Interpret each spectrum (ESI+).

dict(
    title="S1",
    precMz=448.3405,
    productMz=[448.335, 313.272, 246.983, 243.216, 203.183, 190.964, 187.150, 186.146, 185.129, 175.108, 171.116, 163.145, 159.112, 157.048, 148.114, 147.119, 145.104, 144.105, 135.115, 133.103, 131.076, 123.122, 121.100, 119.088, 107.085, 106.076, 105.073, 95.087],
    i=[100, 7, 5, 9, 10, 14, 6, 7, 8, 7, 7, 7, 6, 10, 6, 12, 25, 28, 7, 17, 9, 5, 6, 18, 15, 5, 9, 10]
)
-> Not annotated. RT 5.8 min.

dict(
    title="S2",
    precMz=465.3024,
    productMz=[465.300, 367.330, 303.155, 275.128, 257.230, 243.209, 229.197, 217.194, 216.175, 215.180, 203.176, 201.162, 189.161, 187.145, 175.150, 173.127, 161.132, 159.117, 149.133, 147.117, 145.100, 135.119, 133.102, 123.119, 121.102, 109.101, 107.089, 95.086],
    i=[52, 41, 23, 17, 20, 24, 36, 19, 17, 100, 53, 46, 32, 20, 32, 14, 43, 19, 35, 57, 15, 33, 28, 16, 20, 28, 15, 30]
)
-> Likely formula C27H48O6S ([M+H-2H2O]+, ion C27H45O4S+). Class: Steroids and steroid derivatives. RT 6.0 min.
Candidates, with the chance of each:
CC(CCCC(C)C1CCC2C3C(O)CC4CC(O)CCC4(C)C3CCC12C)COS(=O)(=O)O as [M+H-2H2O]+ (in silico), p=0.10
CC(C)=CCCC(C)C1CCC2C3CC=C4CC(OS(=O)(=O)O)CCC4(C)C3CCC12C as [M+H]+, p=0.07
CC(C)C(CCC(C)C1CCC2C3C(O)CC4CC(O)CCC4(C)C3CCC12C)OS(=O)(=O)O as [M+H-2H2O]+, p=0.05
not listed, p=0.78
Annotated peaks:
95.086 = C7H11+
109.101 = C8H13+
121.102 = C9H13+
133.102 = C10H13+
145.100 = C11H13+
147.117 = C11H15+
149.133 = C11H17+
159.117 = C12H15+
161.132 = C12H17+
175.150 = C10H23S+
215.180 = C16H23+
217.194 = C16H25+
243.209 = C18H27+
257.230 = C16H33S+
275.128 = C16H19O4+
465.300 = C27H45O4S+ (precursor)

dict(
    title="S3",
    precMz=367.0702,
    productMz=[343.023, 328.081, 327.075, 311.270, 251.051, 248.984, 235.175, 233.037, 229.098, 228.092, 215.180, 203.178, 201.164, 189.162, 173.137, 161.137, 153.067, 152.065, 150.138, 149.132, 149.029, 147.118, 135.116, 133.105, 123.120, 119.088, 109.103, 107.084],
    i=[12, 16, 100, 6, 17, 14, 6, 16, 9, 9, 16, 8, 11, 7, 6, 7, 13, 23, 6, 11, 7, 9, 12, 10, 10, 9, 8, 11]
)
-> By mass alone: 147.118 C11H15+. RT 6.0 min.

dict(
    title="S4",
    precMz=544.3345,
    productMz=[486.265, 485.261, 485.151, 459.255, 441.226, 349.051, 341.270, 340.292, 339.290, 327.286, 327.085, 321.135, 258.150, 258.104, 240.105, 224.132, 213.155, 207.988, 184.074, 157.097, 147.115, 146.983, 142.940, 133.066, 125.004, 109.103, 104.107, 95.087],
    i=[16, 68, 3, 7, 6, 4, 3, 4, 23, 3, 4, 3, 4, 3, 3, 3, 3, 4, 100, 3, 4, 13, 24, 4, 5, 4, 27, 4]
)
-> Best ion formula, uncertain: C26H52NNaO7P+. Class: Glycerophospholipids. This scan alone may not settle the call. RT 6.1 min.
Annotated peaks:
104.107 = C5H14NO+
485.261 = C23H43NaO7P+ (loss of C3H9N)

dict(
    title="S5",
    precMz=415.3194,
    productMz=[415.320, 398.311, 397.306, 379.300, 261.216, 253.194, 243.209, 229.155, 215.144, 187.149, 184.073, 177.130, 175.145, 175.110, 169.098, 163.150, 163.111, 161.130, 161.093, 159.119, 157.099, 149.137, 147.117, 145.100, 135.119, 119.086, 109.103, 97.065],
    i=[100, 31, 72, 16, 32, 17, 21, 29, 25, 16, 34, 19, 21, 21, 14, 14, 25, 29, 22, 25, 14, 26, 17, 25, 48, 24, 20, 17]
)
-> Losses from the precursor: 2 H2O to 379.300. By mass alone: 119.086 C9H11+. RT 6.2 min.

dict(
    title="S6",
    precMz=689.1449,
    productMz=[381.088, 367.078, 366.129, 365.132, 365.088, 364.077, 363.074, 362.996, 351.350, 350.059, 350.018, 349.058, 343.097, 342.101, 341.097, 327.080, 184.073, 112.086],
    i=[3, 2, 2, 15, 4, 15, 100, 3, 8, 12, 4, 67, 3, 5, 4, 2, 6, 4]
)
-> Formula candidates: C33H30NaO15+, score 0.17. RT 6.2 min.

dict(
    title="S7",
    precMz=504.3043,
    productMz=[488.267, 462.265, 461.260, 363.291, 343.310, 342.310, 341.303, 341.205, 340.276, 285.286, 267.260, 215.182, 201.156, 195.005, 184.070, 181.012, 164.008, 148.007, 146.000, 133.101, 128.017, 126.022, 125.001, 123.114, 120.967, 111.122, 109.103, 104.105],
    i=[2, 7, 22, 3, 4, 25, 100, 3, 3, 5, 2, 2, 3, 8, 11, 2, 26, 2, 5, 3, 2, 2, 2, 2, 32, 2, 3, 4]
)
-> Probably LPE 18:0, C23H48NO7P, as [M+Na]+. RT 6.3 min.
Annotated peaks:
120.967 = C2H2O4P+
146.000 = C4H5NO3P+
164.008 = C2H8NNaO4P+
341.303 = C21H41O3+
461.260 = C21H43NaO7P+ (loss of C2H5N)

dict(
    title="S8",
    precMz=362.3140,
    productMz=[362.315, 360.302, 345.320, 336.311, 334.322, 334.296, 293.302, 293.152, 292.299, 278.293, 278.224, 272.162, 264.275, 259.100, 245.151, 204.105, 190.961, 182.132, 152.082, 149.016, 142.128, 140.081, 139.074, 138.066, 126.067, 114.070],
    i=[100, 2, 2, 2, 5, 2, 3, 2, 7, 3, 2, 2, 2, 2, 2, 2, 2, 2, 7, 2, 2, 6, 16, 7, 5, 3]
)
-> Best ion formula, uncertain: C20H41N3NaO+. This ion alone may not settle the call. RT 6.3 min.

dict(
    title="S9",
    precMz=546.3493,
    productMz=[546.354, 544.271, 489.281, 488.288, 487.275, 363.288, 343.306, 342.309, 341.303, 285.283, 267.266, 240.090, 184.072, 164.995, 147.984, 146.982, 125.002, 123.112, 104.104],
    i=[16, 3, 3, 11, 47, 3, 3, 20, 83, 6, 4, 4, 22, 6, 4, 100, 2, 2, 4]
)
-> Probably LPC 18:0, C26H54NO7P, as [M+Na]+. RT 6.3 min.
Annotated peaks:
146.982 = C2H5NaO4P+
341.303 = C21H41O3+
546.354 = C26H54NNaO7P+ (precursor)

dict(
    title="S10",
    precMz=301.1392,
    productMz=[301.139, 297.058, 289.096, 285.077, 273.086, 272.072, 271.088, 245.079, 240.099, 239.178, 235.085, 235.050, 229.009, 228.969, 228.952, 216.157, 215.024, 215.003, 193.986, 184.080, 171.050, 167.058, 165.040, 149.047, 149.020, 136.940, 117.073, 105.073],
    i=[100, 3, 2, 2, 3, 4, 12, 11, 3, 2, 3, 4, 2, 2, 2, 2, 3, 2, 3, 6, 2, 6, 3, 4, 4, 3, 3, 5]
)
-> Best ion formula, uncertain: C16H22NaO4+. This scan alone may not settle the call. RT 6.3 min.

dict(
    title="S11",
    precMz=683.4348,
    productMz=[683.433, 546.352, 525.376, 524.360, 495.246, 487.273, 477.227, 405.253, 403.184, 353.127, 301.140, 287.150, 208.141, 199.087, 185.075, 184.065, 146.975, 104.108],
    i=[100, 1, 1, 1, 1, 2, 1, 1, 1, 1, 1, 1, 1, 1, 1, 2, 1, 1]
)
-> Best ion formula, uncertain: C35H64NaO11+. This ion alone may not settle the call. RT 6.4 min.

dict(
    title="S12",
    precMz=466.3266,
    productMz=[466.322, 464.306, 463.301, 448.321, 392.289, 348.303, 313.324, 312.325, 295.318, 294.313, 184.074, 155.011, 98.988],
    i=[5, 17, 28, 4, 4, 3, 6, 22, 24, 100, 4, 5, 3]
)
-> Ion formula C23H49NO6P+; adduct and structure open. This scan alone may not settle the call. RT 6.5 min.

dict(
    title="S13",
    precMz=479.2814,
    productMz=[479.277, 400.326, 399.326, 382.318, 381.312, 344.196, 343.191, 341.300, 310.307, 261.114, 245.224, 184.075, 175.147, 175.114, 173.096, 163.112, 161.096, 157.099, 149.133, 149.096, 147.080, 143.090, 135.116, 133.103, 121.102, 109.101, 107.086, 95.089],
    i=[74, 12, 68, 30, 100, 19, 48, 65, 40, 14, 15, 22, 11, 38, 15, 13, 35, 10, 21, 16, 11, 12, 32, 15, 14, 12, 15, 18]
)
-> Losses from the precursor: SO3 to 399.326. By mass alone: 149.133 C11H17+, 121.102 C9H13+, 107.086 C8H11+. RT 6.6 min.

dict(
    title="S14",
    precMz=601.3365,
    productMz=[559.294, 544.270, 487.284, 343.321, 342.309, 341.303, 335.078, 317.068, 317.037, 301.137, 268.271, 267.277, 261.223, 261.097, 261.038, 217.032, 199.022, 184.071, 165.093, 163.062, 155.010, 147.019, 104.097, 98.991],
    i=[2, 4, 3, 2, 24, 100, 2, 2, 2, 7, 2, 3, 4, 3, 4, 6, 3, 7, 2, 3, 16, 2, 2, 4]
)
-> Probably LPI 18:0, C27H53O12P, as [M+H]+. RT 6.6 min.
Annotated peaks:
155.010 = C3H8O5P+
341.303 = C21H41O3+

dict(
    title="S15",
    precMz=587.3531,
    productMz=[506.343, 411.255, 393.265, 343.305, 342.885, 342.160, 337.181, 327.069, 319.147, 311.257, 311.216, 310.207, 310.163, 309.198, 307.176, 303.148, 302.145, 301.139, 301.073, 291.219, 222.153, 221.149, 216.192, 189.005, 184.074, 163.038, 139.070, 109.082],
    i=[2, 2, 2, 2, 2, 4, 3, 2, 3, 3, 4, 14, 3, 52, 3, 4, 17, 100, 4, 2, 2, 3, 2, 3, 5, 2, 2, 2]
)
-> Best ion formula, uncertain: C34H51O8+. This scan alone may not settle the call. Much of the strong signal is not assigned to this ion. RT 6.7 min.

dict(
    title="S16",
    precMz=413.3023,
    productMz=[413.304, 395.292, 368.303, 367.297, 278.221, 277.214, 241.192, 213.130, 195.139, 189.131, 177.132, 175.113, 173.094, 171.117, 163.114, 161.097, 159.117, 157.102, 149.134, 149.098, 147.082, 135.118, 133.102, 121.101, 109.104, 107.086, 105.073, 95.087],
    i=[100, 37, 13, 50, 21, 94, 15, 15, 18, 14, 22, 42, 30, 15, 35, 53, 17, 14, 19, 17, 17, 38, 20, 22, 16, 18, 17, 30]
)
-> Likely formula C27H40O3 ([M+H]+, ion C27H41O3+). RT 7.0 min.
Candidates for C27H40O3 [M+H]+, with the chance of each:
CC(CCCC(C)C1CCC2C3C=CC4=CC(=O)CCC4(C)C3CCC12C)C(=O)O (in silico), p=0.15
COC(=O)CCCCC(C)C1CCC2C3C=CC4=CC(=O)CCC4(C)C3CCC12C, p=0.04
not listed, p=0.81
Annotated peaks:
95.087 = C7H11+
107.086 = C8H11+
121.101 = C9H13+
133.102 = C10H13+
135.118 = C10H15+
149.134 = C11H17+
157.102 = C12H13+
159.117 = C12H15+
161.097 = C11H13O+
171.117 = C13H15+
175.113 = C12H15O+
195.139 = C12H19O2+
367.297 = C26H39O+ (loss of CH2O2)
395.292 = C27H39O2+ (loss of H2O)
413.304 = C27H41O3+ (precursor)

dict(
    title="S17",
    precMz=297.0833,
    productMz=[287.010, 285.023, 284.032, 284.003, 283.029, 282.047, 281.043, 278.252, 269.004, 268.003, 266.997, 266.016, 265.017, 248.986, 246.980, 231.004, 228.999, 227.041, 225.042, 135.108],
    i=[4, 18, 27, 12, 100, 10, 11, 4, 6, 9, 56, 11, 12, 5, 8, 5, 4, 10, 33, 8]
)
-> Best ion formula, uncertain: C14H12F3N2O2+. This scan alone may not settle the call. Much of the strong signal is not assigned to this ion. RT 7.0 min.

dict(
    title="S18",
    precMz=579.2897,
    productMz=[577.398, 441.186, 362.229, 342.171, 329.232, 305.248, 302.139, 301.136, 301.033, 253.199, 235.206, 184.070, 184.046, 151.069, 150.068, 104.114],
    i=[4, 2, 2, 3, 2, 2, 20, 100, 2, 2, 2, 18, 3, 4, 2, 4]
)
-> Best ion formula, uncertain: C32H44NaO8+. This scan alone may not settle the call. Much of the strong signal is not assigned to this ion. RT 7.5 min.

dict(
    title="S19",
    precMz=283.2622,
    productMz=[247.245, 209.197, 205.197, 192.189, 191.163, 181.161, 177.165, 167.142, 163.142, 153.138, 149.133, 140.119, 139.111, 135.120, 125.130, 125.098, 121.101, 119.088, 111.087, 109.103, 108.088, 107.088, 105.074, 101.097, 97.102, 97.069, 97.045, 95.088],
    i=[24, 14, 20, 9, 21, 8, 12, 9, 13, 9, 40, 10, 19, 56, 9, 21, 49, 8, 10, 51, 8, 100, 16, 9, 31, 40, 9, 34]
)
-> Ion formula C18H35O2+; adduct and structure open. This scan alone may not settle the call. Much of the strong signal is not assigned to this ion. RT 7.5 min.

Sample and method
Source given for the study: animalia
Mass spectrometer: maXis
Preparation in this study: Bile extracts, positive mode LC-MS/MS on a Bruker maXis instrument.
Material: bile
Method: positive mode LC-MS/MS, maXis
Project: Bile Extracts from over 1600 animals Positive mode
